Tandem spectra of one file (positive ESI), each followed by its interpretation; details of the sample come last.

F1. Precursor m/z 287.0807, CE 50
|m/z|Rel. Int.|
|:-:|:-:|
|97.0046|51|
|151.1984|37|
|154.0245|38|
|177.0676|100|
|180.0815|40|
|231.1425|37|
Tentative composition C9H21O6P2+. A better scan would help confirm this. Eluted at 1059 s.

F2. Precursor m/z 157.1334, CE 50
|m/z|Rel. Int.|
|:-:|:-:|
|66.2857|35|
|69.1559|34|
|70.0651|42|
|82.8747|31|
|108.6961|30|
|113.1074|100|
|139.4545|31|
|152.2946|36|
Ion C8H17N2O+, likely [M+H]+ of C8H16N2O; structure open. Some main peaks are unassigned, so the spectrum may be mixed. Eluted at 1060 s.

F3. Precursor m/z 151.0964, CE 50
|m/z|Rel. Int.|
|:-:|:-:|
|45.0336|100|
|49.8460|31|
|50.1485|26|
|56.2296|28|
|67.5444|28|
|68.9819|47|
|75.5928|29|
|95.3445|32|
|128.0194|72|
Tentatively Triethylene glycol, OCCOCCOCCO (C6H14O4, [M+H]+). Some main peaks are unassigned, so the spectrum may be mixed. The spectrum may be mixed. Eluted at 1059 s.

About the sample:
Mass spectrometer: Thermo Orbitrap Exploris 240
Run type: pooled QC
This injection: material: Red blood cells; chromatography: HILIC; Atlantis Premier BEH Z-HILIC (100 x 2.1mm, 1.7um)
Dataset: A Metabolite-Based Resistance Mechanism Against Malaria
